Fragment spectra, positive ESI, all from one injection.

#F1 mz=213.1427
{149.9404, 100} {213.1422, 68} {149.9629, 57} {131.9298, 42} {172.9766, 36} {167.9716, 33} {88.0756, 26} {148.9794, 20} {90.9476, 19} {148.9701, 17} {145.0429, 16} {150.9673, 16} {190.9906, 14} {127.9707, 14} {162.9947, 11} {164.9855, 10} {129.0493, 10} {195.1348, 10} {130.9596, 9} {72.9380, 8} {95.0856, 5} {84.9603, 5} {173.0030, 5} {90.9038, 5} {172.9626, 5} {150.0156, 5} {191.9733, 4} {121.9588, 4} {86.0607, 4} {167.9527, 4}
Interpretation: No confident formula. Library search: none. Eluted at 3.5 min.

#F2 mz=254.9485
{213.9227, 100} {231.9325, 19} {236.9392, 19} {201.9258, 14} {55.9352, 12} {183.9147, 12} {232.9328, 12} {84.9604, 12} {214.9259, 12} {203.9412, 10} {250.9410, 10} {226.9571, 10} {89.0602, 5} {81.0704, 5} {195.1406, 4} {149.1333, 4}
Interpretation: Reads as inorganic or metal-containing ion. (p = 0.80). Eluted at 3.5 min.

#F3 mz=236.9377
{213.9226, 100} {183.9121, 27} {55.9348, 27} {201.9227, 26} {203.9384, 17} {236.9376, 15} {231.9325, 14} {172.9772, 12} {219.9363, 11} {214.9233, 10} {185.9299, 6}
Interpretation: Reads as inorganic or metal-containing ion. (p = 0.80). Eluted at 3.6 min.

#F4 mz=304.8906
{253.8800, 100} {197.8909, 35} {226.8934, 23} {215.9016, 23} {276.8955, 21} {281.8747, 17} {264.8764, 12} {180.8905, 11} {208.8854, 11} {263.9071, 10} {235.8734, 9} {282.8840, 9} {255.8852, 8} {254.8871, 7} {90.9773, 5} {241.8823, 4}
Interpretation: Reads as inorganic or metal-containing ion. (p = 0.80). Eluted at 3.6 min.

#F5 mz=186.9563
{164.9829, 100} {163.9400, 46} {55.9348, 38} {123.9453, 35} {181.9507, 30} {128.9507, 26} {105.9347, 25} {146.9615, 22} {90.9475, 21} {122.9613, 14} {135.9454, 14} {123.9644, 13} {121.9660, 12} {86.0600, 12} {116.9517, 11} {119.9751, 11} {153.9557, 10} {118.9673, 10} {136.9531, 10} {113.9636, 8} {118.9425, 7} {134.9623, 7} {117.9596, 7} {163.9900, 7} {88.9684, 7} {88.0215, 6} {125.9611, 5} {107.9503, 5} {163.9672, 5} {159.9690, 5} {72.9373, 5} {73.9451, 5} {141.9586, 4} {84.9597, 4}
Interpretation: Reads as inorganic or metal-containing ion. (p = 0.80). Eluted at 3.6 min.

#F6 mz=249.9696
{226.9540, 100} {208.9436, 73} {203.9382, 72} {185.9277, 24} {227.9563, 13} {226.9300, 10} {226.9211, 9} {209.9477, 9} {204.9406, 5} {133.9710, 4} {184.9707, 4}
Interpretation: Reads as inorganic or metal-containing ion. (p = 0.80). Eluted at 3.6 min.

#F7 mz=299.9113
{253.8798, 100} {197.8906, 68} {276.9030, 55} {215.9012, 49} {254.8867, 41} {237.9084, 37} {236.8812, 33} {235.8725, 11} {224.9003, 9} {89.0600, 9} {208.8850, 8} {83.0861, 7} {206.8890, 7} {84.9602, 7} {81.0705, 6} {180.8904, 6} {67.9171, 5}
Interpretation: Reads as inorganic or metal-containing ion. (p = 0.80). Eluted at 3.6 min.

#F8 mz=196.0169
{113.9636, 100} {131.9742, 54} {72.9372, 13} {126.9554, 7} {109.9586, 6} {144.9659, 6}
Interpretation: Reads as inorganic or metal-containing ion. (p = 0.80). Eluted at 3.6 min.

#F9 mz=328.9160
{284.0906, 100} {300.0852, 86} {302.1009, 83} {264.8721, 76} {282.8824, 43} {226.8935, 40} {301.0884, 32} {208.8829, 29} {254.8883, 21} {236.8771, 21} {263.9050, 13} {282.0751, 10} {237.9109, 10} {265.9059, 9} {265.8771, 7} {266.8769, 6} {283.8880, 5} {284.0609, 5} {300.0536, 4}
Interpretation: Reads as inorganic or metal-containing ion. (p = 0.65). Eluted at 3.6 min.

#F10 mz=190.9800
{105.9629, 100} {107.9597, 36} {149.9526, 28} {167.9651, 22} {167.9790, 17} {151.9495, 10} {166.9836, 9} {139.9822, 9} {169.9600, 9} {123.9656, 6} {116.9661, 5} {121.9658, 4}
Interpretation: Reads as inorganic or metal-containing ion. (p = 0.80). Eluted at 3.6 min.

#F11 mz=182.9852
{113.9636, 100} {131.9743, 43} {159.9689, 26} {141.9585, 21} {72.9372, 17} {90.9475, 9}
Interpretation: Reads as inorganic or metal-containing ion. (p = 0.80). Eluted at 3.7 min.

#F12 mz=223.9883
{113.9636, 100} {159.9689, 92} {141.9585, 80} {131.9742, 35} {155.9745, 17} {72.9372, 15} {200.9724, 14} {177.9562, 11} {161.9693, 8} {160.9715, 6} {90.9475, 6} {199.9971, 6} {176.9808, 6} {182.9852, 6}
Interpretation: Reads as inorganic or metal-containing ion. (p = 0.80). Eluted at 3.7 min.

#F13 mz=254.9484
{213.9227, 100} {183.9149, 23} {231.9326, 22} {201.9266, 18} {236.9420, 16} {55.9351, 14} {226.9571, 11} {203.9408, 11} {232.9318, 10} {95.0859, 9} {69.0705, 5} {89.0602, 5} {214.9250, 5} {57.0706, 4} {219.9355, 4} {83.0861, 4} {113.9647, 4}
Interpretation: Reads as inorganic or metal-containing ion. (p = 0.80). Eluted at 3.7 min.

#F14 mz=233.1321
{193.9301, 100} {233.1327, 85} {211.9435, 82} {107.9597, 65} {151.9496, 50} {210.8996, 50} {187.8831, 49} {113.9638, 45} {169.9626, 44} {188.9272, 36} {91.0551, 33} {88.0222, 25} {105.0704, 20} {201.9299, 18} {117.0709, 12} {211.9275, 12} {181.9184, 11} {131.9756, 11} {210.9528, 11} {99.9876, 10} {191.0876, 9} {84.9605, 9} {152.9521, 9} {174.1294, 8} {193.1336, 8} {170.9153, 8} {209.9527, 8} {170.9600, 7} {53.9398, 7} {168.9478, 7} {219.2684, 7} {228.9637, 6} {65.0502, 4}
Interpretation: Composition C18H17+; not identified further. A better scan would help confirm this. Much of the strong signal is not assigned to this ion. Eluted at 3.7 min.

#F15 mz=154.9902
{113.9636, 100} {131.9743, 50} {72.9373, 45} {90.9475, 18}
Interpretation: Reads as inorganic or metal-containing ion. (p = 0.80). Eluted at 3.7 min.

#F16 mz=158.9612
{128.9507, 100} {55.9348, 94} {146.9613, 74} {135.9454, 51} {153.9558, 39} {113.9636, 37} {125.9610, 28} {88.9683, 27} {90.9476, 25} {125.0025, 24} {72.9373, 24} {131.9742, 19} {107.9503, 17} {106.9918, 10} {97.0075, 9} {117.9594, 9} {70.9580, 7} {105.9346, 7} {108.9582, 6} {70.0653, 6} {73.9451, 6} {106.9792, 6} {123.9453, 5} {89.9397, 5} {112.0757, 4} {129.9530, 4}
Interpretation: Reads as inorganic or metal-containing ion. (p = 0.80). Eluted at 3.7 min.

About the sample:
Acquired on: Q Exactive
Preparation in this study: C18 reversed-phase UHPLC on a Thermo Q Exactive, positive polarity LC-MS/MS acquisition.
Run details: run type: standard; method: C18 RP-UHPLC, positive mode, Q Exactive
Data set: ONR HumanStudy
Keywords: Sleep
MassIVE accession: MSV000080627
